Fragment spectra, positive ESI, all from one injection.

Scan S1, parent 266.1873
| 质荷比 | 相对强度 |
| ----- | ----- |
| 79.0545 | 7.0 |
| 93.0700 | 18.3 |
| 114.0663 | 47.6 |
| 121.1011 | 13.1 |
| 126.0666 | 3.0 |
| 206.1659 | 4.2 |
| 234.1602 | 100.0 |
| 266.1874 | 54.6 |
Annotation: Formula candidates: C14H24N3O2+, score 0.36. Precursor loses CH4O to 234.1602. Low-mass fragments fit 121.1011 C9H13+, 93.0700 C7H9+, 79.0545 C6H7+. tR 3.2 min.

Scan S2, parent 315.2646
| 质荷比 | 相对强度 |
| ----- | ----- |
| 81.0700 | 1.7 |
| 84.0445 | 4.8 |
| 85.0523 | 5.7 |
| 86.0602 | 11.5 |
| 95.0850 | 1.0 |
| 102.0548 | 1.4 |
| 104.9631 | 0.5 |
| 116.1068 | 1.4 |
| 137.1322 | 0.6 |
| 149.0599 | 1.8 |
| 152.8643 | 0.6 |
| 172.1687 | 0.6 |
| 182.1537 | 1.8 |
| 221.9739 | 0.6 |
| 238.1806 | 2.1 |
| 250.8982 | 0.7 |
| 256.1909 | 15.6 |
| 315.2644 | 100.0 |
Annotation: Formula candidates: C17H35N2O3+, score 0.76. If right, neutral C17H34N2O3, [M+H]+. Under C17H35N2O3+: assigned ions: 256.1909 C14H26NO3+, 238.1806 C14H24NO2+, 182.1537 C11H20NO+, 172.1687 C10H22NO+, 149.0599 C9H9O2+, 116.1068 C6H14NO+, 102.0548 C4H8NO2+, 95.0850 C7H11+, 86.0602 C4H8NO+, 84.0445 C4H6NO+, 81.0700 C6H9+. Precursor loses C3H9N to 256.1909. tR 3.3 min.

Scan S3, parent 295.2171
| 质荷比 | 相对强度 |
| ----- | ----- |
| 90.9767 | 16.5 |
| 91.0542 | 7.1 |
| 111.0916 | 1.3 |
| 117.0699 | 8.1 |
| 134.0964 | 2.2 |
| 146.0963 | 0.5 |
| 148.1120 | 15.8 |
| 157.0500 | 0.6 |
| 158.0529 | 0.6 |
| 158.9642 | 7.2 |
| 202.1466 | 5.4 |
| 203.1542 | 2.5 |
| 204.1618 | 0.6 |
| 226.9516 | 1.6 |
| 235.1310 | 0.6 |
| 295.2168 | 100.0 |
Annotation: Composition C20H27N2+; not identified further. Estimated probability 1.00. tR 3.4 min.
Peak assignments: 91.0542 C7H7+; 111.0916 C6H11N2+ loss of C14H16; 117.0699 C9H9+ loss of C11H18N2; 134.0964 C9H12N+ loss of C11H15N; 148.1120 C10H14N+ loss of C10H13N; 202.1466 C13H18N2+•; 203.1542 C13H19N2+ loss of C7H8; 295.2168 C20H27N2+ precursor

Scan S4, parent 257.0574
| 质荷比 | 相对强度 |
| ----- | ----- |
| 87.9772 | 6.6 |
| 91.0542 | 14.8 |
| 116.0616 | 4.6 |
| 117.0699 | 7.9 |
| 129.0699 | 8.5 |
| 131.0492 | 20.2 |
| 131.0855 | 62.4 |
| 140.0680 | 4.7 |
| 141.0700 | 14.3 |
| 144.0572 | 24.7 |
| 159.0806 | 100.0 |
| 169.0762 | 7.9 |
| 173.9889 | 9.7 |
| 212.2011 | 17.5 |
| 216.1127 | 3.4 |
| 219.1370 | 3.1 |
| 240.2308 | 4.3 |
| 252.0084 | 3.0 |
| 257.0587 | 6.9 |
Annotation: Best ion formula, uncertain: C11H14O5P+. Estimated probability 0.61. tR 3.5 min.
Peak assignments: 91.0542 C7H7+ loss of C4H7O5P; 117.0699 C9H9+ loss of C2H5O5P; 129.0699 C10H9+ loss of CH5O5P; 131.0492 C9H7O+ loss of C2H7O4P; 131.0855 C10H11+ loss of CH3O5P; 141.0700 C11H9+ loss of H5O5P; 144.0572 C10H8O+•; 159.0806 C11H11O+ loss of H3PO4; 257.0587 C11H14O5P+ precursor

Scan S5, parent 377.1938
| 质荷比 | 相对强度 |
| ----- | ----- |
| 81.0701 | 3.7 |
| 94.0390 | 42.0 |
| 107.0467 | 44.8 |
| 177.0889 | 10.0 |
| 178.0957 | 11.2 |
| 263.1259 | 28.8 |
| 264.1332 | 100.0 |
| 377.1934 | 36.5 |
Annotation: Formula candidates: C19H30NaO6+, score 0.16. tR 3.6 min.

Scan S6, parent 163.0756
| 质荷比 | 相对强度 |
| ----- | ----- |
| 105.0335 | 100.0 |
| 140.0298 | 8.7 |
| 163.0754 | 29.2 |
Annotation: C10H11O2+; most likely C10H10O2 as [M+H]+. No structure assigned. Estimated probability 0.89. tR 3.7 min.
Peak assignments: 105.0335 C7H5O+ loss of C3H6O; 163.0754 C10H11O2+ precursor
Structure candidates for C10H10O2 [M+H]+, most likely first: 0.30 Benzoylacetone, CC(=O)CC(=O)c1ccccc1; 0.20 Allyl benzoate, C=CCOC(=O)c1ccccc1; 0.16 1-(7-methoxycyclohepta-1,3,4,6-tetraen-1-yl)ethanone, COC1=CC=C=CC=C1C(C)=O; 0.34 not listed

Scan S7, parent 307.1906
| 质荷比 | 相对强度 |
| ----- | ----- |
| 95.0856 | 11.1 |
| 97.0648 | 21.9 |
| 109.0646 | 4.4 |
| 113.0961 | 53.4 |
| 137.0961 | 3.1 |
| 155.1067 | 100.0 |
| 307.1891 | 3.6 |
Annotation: C18H27O4+; most likely C18H26O4 as [M+H]+. No structure assigned. Estimated probability 0.77. tR 3.9 min.
Peak assignments: 95.0856 C7H11+; 97.0648 C6H9O+; 109.0646 C7H9O+ loss of C11H18O3; 113.0961 C7H13O+ loss of C11H14O3; 155.1067 C9H15O2+ loss of C9H12O2; 307.1891 C18H27O4+ precursor
Structure candidates for C18H26O4 [M+H]+, most likely first: 0.46 CC(=O)C=CC=C(C)C(=O)CC12OC1(C)CC(O)CC2(C)C; 0.03 CC(=O)C=CC=C(C)C(=O)CC12OC1(C)CCCC2(C)CO (in silico); 0.51 not listed

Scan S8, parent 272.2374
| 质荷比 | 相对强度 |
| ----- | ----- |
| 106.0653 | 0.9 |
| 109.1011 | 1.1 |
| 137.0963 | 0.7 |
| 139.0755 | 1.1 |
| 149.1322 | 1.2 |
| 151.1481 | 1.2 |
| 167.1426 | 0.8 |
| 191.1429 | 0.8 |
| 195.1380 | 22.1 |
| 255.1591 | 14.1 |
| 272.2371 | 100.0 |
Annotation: Low-mass fragments fit 151.1481 C11H19+, 149.1322 C11H17+, 109.1011 C8H13+. tR 3.9 min.

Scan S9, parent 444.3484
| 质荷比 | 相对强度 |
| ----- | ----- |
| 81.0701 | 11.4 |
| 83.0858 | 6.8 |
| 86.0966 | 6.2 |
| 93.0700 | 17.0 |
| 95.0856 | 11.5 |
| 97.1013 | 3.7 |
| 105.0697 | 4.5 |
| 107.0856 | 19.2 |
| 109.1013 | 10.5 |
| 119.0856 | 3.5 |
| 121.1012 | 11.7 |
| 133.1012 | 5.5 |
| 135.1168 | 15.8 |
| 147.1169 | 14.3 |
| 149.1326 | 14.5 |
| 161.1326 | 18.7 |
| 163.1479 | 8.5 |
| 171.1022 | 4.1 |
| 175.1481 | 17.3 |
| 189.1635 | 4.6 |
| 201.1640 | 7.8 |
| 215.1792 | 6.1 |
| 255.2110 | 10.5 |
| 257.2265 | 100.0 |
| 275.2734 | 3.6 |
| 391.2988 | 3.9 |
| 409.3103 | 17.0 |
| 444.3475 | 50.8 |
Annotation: Best ion formula, uncertain: C28H46NO3+. This scan alone may not settle the call. Estimated probability 0.71. tR 3.9 min.
Peak assignments: 81.0701 C6H9+; 83.0858 C6H11+; 86.0966 C5H12N+; 93.0700 C7H9+; 95.0856 C7H11+; 105.0697 C8H9+; 107.0856 C8H11+; 109.1013 C8H13+; 121.1012 C9H13+; 133.1012 C10H13+; 135.1168 C10H15+; 147.1169 C11H15+; 149.1326 C11H17+; 161.1326 C12H17+; 163.1479 C12H19+; 171.1022 C9H15O3+; 175.1481 C13H19+; 189.1635 C14H21+; 201.1640 C15H21+; 215.1792 C16H23+; 255.2110 C19H27+ loss of C9H19NO3; 257.2265 C19H29+ loss of C9H17NO3; 409.3103 C28H41O2+ loss of H2O + NH3; 444.3475 C28H46NO3+ precursor

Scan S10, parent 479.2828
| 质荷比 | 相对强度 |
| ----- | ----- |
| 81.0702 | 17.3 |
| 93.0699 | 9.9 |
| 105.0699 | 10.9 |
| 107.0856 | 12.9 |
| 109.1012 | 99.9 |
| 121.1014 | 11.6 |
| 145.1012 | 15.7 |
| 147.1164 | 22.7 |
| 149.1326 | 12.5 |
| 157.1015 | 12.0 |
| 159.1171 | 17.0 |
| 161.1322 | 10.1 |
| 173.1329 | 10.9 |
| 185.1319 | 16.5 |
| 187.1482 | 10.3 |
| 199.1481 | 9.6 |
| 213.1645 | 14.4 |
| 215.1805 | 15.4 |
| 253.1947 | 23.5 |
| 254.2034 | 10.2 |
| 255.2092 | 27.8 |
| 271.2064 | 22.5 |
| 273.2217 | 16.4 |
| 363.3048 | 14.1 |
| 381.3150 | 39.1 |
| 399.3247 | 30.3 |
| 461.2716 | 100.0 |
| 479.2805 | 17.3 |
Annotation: Best ion formula, uncertain: C27H43O5S+. Estimated probability 0.69. tR 4.1 min.
Peak assignments: 81.0702 C6H9+; 93.0699 C7H9+; 105.0699 C8H9+; 107.0856 C8H11+; 109.1012 C8H13+; 121.1014 C9H13+; 145.1012 C11H13+; 147.1164 C11H15+; 149.1326 C11H17+; 157.1015 C12H13+; 159.1171 C12H15+; 161.1322 C12H17+; 173.1329 C13H17+; 185.1319 C14H17+; 187.1482 C14H19+; 199.1481 C15H19+; 213.1645 C16H21+; 215.1805 C16H23+; 253.1947 C19H25+; 254.2034 C19H26+•; 255.2092 C19H27+; 271.2064 C19H27O+; 273.2217 C19H29O+; 381.3150 C27H41O+ loss of H2O4S; 399.3247 C27H43O2+ loss of SO3; 461.2716 C27H41O4S+ loss of H2O; 479.2805 C27H43O5S+ precursor

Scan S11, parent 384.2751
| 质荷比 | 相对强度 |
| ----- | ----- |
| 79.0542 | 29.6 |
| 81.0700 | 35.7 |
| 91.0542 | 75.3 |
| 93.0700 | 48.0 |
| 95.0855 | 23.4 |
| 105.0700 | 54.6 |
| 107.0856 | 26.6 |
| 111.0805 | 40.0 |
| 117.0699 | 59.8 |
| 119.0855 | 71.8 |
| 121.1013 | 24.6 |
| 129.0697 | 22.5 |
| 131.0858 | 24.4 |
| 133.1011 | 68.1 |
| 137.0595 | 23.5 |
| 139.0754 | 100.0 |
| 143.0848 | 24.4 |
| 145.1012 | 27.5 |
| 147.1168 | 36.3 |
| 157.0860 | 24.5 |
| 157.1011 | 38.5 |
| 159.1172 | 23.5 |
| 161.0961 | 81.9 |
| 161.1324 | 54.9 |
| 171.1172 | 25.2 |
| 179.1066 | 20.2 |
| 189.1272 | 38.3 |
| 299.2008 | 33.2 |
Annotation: Tentatively the lipid FA 20:4;O3 methyl ester (C21H34O5, [M+NH4]+). Estimated probability 0.51. tR 4.1 min.
Peak assignments: 79.0542 C6H7+; 81.0700 C6H9+; 91.0542 C7H7+; 93.0700 C7H9+; 95.0855 C7H11+; 105.0700 C8H9+; 107.0856 C8H11+; 111.0805 C7H11O+; 117.0699 C9H9+; 119.0855 C9H11+; 121.1013 C9H13+; 129.0697 C10H9+; 131.0858 C10H11+; 133.1011 C10H13+; 137.0595 C8H9O2+; 139.0754 C8H11O2+; 143.0848 C11H11+; 145.1012 C11H13+; 147.1168 C11H15+; 157.0860 C8H13O3+; 157.1011 C12H13+; 159.1172 C12H15+; 161.0961 C11H13O+; 161.1324 C12H17+; 171.1172 C13H15+; 179.1066 C11H15O2+; 189.1272 C13H17O+ loss of C8H21NO4; 299.2008 C20H27O2+ loss of CH11NO3

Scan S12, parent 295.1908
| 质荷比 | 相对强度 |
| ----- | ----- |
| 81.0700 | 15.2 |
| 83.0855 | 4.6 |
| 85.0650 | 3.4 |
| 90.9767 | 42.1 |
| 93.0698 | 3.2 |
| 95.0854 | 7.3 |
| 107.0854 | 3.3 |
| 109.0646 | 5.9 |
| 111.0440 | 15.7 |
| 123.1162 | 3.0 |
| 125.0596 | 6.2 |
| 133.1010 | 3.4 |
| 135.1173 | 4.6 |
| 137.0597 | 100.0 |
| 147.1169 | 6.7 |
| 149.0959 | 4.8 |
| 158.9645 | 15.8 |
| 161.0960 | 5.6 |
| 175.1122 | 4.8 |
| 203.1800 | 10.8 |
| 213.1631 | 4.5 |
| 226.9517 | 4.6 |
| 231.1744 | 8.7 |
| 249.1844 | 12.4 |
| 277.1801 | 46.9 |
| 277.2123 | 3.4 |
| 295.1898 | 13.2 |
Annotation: C17H27O4+; most likely C17H26O4 as [M+H]+. No structure assigned. Estimated probability 0.82. tR 4.1 min.
Peak assignments: 81.0700 C6H9+; 83.0855 C6H11+; 95.0854 C7H11+; 109.0646 C7H9O+ loss of C10H18O3; 111.0440 C6H7O2+ loss of C11H20O2; 125.0596 C7H9O2+ loss of C10H18O2; 135.1173 C10H15+ loss of C7H12O4; 137.0597 C8H9O2+ loss of C9H18O2; 147.1169 C11H15+ loss of C6H12O4; 149.0959 C10H13O+ loss of C7H14O3; 161.0960 C11H13O+ loss of C6H14O3; 175.1122 C12H15O+ loss of C5H12O3; 203.1800 C15H23+ loss of C2H4O4; 213.1631 C16H21+ loss of CH6O4; 231.1744 C16H23O+ loss of CH2O2 + H2O; 249.1844 C16H25O2+ loss of CH2O2; 277.1801 C17H25O3+ loss of H2O; 295.1898 C17H27O4+ precursor

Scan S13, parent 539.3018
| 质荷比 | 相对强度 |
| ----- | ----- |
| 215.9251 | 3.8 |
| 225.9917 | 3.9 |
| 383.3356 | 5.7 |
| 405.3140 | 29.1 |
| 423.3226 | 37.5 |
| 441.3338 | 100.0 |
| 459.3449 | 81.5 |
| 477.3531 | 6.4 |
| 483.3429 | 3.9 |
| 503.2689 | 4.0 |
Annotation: C27H48NaO7S+; most likely C27H48O7S as [M+Na]+. No structure assigned. Class: Steroids and steroid derivatives. Estimated probability 0.90. tR 4.1 min.
Peak assignments: 383.3356 C24H47OS+ loss of C3HNaO6; 405.3140 C24H46NaOS+ loss of C3H2O6; 441.3338 C27H46NaO3+ loss of H2O4S; 459.3449 C27H48NaO4+ loss of SO3

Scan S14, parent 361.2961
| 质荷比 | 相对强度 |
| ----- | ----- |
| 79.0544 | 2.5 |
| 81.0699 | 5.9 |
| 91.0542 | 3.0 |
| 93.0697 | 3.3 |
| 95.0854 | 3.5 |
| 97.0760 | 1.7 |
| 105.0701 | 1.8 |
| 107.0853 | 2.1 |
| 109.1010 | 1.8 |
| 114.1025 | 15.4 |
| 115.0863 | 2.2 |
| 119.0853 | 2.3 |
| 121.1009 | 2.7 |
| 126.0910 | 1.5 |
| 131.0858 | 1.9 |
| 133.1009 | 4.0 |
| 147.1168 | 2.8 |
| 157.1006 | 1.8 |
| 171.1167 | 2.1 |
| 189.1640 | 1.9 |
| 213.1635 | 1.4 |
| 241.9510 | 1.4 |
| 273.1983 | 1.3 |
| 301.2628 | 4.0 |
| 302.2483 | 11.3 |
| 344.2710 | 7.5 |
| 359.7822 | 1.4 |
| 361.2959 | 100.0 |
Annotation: C21H37N4O+; most likely C21H36N4O as [M+H]+. No structure assigned. Estimated probability 0.83. tR 4.1 min.
Peak assignments: 79.0544 C6H7+; 81.0699 C6H9+; 91.0542 C7H7+; 93.0697 C7H9+; 95.0854 C7H11+; 97.0760 C5H9N2+; 105.0701 C8H9+; 107.0853 C8H11+; 109.1010 C8H13+; 114.1025 C5H12N3+; 115.0863 C5H11N2O+; 119.0853 C9H11+; 121.1009 C9H13+; 126.0910 C7H12NO+; 131.0858 C10H11+; 133.1009 C10H13+; 147.1168 C11H15+; 157.1006 C12H13+; 171.1167 C13H15+ loss of C8H22N4O; 189.1640 C14H21+ loss of C7H16N4O; 213.1635 C16H21+ loss of C5H16N4O; 301.2628 C20H33N2+ loss of CH4N2O; 302.2483 C20H32NO+ loss of CH5N3; 344.2710 C21H34N3O+ loss of NH3; 361.2959 C21H37N4O+ precursor

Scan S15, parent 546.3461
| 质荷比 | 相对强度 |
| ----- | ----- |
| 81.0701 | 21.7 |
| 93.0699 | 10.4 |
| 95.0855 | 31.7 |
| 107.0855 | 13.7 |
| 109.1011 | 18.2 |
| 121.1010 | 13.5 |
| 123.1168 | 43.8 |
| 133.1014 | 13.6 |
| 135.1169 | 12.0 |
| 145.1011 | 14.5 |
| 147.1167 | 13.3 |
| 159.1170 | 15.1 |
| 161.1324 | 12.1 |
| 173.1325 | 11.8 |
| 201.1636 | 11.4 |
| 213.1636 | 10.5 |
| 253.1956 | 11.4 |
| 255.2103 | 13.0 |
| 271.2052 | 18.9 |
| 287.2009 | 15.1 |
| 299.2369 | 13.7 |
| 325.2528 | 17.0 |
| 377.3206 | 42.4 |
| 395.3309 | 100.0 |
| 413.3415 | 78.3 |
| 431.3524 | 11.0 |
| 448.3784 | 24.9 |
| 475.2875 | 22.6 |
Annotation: Composition C28H52NO7S+; not identified further. Estimated probability 1.00. tR 4.1 min.
Peak assignments: 81.0701 C6H9+; 93.0699 C7H9+; 95.0855 C7H11+; 107.0855 C8H11+; 109.1011 C8H13+; 121.1010 C9H13+; 123.1168 C9H15+; 133.1014 C10H13+; 135.1169 C10H15+; 145.1011 C11H13+; 147.1167 C11H15+; 159.1170 C12H15+; 161.1324 C12H17+; 173.1325 C13H17+; 201.1636 C15H21+; 213.1636 C16H21+; 253.1956 C19H25+; 255.2103 C19H27+; 271.2052 C19H27O+; 287.2009 C19H27O2+; 299.2369 C21H31O+; 448.3784 C28H50NO3+ loss of H2O4S; 475.2875 C28H43O4S+ loss of H9NO3

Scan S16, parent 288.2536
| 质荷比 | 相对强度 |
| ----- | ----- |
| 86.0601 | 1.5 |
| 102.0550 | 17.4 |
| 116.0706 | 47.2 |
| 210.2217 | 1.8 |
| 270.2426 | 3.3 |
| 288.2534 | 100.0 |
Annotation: Tentatively 2-(dodecylamino)-3-hydroxybutanoic acid, CCCCCCCCCCCCNC(C(=O)O)C(C)O or a related isomer (C16H33NO3, [M+H]+). Estimated probability 0.59. tR 4.1 min.
Peak assignments: 102.0550 C4H8NO2+ loss of C12H26O; 116.0706 C5H10NO2+ loss of C11H24O; 270.2426 C16H32NO2+ loss of H2O; 288.2534 C16H34NO3+ precursor
Structure candidates for C16H33NO3 [M+H]+, most likely first: 0.59 2-(dodecylamino)-3-hydroxybutanoic acid, CCCCCCCCCCCCNC(C(=O)O)C(C)O; 0.41 not listed

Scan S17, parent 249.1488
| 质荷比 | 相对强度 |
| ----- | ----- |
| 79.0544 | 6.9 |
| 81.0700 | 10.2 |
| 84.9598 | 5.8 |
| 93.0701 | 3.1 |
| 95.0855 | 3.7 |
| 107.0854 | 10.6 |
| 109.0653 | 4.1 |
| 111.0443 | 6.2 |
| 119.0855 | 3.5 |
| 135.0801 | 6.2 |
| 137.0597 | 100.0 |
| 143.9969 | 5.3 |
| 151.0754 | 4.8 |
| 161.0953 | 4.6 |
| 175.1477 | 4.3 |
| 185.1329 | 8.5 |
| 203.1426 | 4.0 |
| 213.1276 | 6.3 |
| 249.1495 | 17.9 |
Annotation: C15H21O3+; most likely C15H20O3 as [M+H]+. No structure assigned. Estimated probability 0.77. tR 4.2 min.
Peak assignments: 79.0544 C6H7+ loss of C9H14O3; 81.0700 C6H9+ loss of C9H12O3; 107.0854 C8H11+ loss of C7H10O3; 109.0653 C7H9O+ loss of C8H12O2; 111.0443 C6H7O2+ loss of C9H14O; 135.0801 C9H11O+ loss of C6H10O2; 137.0597 C8H9O2+ loss of C7H12O; 151.0754 C9H11O2+ loss of C6H10O; 161.0953 C11H13O+ loss of C4H8O2; 175.1477 C13H19+ loss of C2H2O3; 185.1329 C14H17+ loss of CH2O2 + H2O; 213.1276 C15H17O+ loss of 2 H2O; 249.1495 C15H21O3+ precursor

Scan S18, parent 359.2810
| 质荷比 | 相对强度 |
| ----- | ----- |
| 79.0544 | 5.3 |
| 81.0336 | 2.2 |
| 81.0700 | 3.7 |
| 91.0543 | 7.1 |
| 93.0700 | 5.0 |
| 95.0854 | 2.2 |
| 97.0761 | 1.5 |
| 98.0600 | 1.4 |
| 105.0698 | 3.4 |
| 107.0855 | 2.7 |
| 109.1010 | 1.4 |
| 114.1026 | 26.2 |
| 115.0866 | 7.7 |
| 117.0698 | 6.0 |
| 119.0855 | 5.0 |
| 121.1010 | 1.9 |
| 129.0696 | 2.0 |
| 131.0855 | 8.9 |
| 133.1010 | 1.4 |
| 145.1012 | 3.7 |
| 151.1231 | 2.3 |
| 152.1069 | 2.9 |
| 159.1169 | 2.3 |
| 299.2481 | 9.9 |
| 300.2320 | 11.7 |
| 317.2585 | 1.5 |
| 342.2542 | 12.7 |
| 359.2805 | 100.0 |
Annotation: C21H35N4O+; most likely C21H34N4O as [M+H]+. No structure assigned. Estimated probability 0.77. tR 4.2 min.
Peak assignments: 79.0544 C6H7+; 81.0336 C5H5O+; 81.0700 C6H9+; 91.0543 C7H7+; 93.0700 C7H9+; 95.0854 C7H11+; 97.0761 C5H9N2+; 98.0600 C5H8NO+; 105.0698 C8H9+; 107.0855 C8H11+; 109.1010 C8H13+; 114.1026 C5H12N3+; 115.0866 C5H11N2O+; 117.0698 C9H9+; 119.0855 C9H11+; 121.1010 C9H13+; 129.0696 C10H9+; 131.0855 C10H11+; 133.1010 C10H13+; 145.1012 C11H13+; 151.1231 C9H15N2+; 152.1069 C9H14NO+; 159.1169 C12H15+; 299.2481 C20H31N2+ loss of CH4N2O; 300.2320 C20H30NO+ loss of CH5N3; 317.2585 C20H33N2O+ loss of CH2N2; 342.2542 C21H32N3O+ loss of NH3; 359.2805 C21H35N4O+ precursor

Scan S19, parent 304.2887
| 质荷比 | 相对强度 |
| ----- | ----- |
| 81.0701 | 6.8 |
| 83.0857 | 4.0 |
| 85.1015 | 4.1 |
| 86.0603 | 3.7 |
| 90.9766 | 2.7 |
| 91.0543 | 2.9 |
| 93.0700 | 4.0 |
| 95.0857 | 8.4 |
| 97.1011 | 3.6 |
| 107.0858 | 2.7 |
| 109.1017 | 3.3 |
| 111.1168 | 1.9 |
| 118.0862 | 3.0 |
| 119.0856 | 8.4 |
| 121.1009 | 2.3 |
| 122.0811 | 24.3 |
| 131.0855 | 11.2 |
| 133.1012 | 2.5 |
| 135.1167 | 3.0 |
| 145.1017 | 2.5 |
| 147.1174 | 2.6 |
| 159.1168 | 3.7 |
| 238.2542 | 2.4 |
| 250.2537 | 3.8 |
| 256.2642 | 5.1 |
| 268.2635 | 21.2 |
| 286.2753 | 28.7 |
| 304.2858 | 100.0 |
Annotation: Low-mass fragments fit 97.1011 C7H13+, 95.0857 C7H11+, 93.0700 C7H9+, 91.0543 C7H7+, 86.0603 C4H8NO+, 85.1015 C6H13+, 83.0857 C6H11+, 81.0701 C6H9+. tR 4.2 min.

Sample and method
Source: Tunicata
Acquired on: 6545 Q-TOF LC/MS
Preparation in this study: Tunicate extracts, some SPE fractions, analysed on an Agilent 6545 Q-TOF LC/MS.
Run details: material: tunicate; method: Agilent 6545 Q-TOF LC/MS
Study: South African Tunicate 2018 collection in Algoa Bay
